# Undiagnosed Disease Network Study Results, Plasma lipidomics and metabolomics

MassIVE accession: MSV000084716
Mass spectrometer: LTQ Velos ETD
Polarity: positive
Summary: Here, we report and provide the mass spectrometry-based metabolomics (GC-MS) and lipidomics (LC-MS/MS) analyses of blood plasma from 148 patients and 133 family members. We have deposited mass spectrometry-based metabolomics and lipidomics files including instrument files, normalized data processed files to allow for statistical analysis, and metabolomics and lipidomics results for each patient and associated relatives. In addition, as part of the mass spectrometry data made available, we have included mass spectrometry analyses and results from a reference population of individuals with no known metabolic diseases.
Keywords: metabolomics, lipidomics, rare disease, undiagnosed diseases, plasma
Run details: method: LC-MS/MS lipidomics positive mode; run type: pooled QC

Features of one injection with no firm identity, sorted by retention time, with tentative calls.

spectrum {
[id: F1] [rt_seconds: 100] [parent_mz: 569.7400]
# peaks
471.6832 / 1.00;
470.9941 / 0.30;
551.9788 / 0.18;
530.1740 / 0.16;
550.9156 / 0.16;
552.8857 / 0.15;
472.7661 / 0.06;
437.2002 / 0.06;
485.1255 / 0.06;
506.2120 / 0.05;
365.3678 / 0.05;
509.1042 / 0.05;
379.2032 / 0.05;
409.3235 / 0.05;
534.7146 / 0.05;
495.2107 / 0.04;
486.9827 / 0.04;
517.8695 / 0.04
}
Reads as inorganic or metal-containing ion. This scan alone may not settle the call. Confidence 0.78.

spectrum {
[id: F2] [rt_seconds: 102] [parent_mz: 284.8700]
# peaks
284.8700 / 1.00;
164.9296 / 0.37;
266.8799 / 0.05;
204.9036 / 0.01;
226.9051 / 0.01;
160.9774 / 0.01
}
Reads as inorganic or metal-containing ion. Confidence 0.80.

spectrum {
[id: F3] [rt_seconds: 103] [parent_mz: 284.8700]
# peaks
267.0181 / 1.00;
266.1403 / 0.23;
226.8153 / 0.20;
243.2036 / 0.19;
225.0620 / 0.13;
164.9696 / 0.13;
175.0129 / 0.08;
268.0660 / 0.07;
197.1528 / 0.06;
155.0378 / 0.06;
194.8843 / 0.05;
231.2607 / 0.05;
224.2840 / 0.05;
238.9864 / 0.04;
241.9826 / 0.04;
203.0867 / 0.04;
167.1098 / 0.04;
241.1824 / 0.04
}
Reads as inorganic or metal-containing ion. This scan alone may not settle the call. Confidence 0.78.

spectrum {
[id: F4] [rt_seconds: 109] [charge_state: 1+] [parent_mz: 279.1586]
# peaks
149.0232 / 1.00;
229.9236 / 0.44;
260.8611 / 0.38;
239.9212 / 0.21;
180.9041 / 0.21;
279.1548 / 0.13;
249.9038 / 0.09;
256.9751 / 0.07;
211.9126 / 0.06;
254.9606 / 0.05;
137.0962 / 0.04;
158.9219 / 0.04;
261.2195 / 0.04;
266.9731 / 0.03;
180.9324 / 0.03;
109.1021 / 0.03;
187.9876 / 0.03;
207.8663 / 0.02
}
[M+H]+ of C16H22O4; a weak lead is Dibutyl phthalate, CCCCOC(=O)c1ccccc1C(=O)OCCCC or something close to it.

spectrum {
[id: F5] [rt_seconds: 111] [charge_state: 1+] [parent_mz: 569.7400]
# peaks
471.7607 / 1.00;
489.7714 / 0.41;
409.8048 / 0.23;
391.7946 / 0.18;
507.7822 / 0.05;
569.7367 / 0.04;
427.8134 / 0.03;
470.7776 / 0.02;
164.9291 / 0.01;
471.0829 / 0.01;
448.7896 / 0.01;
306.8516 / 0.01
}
Reads as inorganic or metal-containing ion. Confidence 0.80.

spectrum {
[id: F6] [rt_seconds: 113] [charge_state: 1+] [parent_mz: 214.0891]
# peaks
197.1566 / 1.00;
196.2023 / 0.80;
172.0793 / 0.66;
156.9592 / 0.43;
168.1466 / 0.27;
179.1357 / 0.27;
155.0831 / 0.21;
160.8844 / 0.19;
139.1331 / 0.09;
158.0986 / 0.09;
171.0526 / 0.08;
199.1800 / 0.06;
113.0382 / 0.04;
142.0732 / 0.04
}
Tentative composition C10H16NO2S+. This scan alone may not settle the call. Some main peaks are unassigned, so the spectrum may be mixed.

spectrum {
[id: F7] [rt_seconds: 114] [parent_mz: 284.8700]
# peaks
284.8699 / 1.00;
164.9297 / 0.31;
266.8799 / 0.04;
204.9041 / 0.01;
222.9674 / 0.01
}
Reads as inorganic or metal-containing ion. Confidence 0.80.

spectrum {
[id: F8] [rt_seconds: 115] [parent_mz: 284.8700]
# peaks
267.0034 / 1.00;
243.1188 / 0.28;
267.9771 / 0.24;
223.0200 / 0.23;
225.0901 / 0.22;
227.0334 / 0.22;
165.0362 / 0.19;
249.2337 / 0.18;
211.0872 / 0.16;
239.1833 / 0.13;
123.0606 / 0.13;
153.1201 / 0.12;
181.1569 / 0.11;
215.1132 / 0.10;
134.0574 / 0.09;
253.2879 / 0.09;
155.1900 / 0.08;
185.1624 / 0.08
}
Reads as inorganic or metal-containing ion. This scan alone may not settle the call. Confidence 0.78.

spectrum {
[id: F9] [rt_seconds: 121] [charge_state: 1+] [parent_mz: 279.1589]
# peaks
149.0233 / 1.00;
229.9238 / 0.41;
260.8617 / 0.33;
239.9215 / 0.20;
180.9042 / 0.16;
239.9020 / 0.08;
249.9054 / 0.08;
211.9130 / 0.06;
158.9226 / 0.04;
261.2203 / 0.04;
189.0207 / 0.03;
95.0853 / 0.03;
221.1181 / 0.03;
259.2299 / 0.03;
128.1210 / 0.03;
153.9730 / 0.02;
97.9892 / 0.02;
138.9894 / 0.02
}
[M+H]+ of C16H22O4; a weak lead is Dibutyl phthalate, CCCCOC(=O)c1ccccc1C(=O)OCCCC or something close to it.

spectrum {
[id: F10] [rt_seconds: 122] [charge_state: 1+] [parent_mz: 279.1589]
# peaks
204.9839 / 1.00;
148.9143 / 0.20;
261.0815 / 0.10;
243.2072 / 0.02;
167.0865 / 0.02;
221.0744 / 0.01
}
Tentative composition C16H23O4+. This scan alone may not settle the call. Some main peaks are unassigned, so the spectrum may be mixed.

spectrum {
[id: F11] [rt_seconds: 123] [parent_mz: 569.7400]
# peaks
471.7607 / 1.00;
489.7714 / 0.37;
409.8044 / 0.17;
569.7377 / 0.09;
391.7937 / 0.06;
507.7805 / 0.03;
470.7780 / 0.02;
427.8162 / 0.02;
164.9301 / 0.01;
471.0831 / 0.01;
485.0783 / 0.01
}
Reads as inorganic or metal-containing ion. Confidence 0.80.

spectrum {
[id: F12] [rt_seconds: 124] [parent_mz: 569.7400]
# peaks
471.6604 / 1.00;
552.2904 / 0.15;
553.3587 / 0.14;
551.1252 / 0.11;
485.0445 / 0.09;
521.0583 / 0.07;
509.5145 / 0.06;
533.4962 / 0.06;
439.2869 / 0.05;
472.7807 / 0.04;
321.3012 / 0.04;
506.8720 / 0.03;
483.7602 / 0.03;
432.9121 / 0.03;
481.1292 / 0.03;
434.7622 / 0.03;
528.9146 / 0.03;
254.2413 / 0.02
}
Reads as inorganic or metal-containing ion. This scan alone may not settle the call. Confidence 0.78.

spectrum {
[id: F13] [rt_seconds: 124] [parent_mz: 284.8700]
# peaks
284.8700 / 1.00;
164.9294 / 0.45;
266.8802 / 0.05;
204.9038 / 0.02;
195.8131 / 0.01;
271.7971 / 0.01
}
Reads as inorganic or metal-containing ion. Confidence 0.80.

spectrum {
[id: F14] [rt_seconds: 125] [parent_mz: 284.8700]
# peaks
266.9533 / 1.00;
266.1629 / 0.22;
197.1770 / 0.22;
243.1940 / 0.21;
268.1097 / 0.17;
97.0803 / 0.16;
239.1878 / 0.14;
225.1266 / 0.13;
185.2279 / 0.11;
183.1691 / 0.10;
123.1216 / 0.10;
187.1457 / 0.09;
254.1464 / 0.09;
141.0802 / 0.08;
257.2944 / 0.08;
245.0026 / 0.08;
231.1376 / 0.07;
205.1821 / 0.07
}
Reads as inorganic or metal-containing ion. This scan alone may not settle the call. Confidence 0.78.

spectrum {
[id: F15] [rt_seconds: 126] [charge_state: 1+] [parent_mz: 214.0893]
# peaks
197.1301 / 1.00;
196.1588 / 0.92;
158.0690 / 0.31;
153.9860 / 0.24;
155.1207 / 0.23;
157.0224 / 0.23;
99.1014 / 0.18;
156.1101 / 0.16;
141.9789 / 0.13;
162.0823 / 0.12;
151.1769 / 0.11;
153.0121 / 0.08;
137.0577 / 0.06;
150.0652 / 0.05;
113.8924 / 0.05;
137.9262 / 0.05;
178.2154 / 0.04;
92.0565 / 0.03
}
Tentative composition C10H16NO2S+. This scan alone may not settle the call. Some main peaks are unassigned, so the spectrum may be mixed.

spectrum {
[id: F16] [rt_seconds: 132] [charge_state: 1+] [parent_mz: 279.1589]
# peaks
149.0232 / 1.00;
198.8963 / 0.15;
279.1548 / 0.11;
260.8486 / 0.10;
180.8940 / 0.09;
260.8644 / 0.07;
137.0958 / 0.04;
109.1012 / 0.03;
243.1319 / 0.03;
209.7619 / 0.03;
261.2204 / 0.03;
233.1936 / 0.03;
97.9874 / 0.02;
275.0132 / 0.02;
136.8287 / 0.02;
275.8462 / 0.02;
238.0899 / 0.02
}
Likely formula C16H22O4 ([M+H]+, ion C16H23O4+). Likely class: Benzene and substituted derivatives. Confidence 0.90.
Fragment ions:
  137.0958 C9H13O+
  149.0232 C8H5O3+
Structure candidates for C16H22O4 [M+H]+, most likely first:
  Dibutyl phthalate, CCCCOC(=O)c1ccccc1C(=O)OCCCC, p=0.09
  Diisobutyl phthalate, CC(C)COC(=O)c1ccccc1C(=O)OCC(C)C, p=0.04
  Octyl hydrogen phthalate, CCCCCCCCOC(=O)c1ccccc1C(=O)O, p=0.04
  other, p=0.83

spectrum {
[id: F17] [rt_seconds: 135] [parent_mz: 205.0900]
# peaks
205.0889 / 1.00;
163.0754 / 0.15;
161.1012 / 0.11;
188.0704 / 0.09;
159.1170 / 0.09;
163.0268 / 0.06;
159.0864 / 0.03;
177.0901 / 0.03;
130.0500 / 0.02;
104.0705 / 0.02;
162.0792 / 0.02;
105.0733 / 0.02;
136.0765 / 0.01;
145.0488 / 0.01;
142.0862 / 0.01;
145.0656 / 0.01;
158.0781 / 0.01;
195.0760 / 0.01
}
Losses from the precursor: CO2 to 161.1012. No formula scored well. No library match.

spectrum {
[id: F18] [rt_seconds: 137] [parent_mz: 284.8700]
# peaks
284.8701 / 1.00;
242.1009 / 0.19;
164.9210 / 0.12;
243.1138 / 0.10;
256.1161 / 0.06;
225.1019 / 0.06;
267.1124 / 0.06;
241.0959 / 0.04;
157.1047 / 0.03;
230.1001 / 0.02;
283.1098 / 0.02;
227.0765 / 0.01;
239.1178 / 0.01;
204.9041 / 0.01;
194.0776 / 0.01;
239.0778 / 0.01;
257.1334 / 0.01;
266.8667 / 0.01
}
Reads as inorganic or metal-containing ion. This scan alone may not settle the call. Confidence 0.78.

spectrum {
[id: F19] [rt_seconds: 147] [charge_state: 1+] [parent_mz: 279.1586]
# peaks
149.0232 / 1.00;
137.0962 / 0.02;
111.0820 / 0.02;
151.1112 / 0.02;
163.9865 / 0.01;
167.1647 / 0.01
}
[M+H]+ of C16H22O4; a weak lead is Dibutyl phthalate, CCCCOC(=O)c1ccccc1C(=O)OCCCC or something close to it. Likely class: Benzene and substituted derivatives. Confidence 0.52.
Fragment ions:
  149.0232 C8H5O3+
Structure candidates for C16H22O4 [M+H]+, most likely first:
  Dibutyl phthalate, CCCCOC(=O)c1ccccc1C(=O)OCCCC, p=0.52
  Diisobutyl phthalate, CC(C)COC(=O)c1ccccc1C(=O)OCC(C)C, p=0.07
  MEHP, CCCCC(CC)COC(=O)c1ccccc1C(=O)O, p=0.05
  other, p=0.36

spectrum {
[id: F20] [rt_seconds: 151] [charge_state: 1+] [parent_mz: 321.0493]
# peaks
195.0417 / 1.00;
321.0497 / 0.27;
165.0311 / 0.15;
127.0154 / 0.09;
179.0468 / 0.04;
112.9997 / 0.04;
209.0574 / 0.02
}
Candidate ion formulas, none certain: C8H19O9P2+, score 0.80; C14H15ClNaO5+, score 0.14. Top candidate: [M+H]+ of C8H18O9P2. Assuming C8H19O9P2+: peaks explained: 195.0417 C6H12O5P+, 165.0311 C5H10O4P+, 127.0154 C2H8O4P+. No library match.

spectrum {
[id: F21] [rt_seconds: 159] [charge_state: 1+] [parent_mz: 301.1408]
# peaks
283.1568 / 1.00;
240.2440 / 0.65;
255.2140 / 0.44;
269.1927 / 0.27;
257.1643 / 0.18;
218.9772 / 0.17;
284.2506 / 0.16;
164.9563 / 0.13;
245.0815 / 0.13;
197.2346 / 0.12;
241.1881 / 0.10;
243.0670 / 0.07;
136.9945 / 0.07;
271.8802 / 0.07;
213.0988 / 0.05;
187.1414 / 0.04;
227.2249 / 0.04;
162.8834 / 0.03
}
Tentative composition C16H22NaO4+. This scan alone may not settle the call. Some main peaks are unassigned, so the spectrum may be mixed.

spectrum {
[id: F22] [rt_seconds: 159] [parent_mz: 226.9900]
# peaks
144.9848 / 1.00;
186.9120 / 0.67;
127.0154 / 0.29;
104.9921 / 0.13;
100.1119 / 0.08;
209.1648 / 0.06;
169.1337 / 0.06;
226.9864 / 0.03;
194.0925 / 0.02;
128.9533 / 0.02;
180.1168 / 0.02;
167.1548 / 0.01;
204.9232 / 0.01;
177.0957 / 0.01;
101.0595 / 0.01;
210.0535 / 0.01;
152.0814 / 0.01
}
Reads as inorganic or metal-containing ion. Confidence 0.80.

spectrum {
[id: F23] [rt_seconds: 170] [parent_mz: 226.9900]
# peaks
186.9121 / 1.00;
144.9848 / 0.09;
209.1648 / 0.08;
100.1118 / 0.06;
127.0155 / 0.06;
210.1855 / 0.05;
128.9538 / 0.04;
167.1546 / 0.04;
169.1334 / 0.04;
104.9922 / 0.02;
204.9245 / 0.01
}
Reads as inorganic or metal-containing ion. Confidence 0.80.

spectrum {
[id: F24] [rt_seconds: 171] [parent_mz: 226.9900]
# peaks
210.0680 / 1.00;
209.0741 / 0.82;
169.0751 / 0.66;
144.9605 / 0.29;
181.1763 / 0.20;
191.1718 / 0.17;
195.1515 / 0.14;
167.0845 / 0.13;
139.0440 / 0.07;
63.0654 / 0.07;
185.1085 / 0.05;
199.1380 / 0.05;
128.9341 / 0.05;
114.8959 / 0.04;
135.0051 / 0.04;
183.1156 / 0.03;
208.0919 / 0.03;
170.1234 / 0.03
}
Reads as inorganic or metal-containing ion. This scan alone may not settle the call. Confidence 0.78.

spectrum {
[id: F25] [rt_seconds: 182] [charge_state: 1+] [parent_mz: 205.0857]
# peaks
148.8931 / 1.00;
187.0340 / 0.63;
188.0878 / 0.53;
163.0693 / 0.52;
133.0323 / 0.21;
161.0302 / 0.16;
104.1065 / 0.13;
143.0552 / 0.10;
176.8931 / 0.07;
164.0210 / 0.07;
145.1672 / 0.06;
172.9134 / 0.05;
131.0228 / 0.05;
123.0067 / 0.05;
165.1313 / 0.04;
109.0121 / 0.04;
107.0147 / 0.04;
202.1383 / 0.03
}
Tentative composition C12H13O3+. This scan alone may not settle the call. Some main peaks are unassigned, so the spectrum may be mixed.
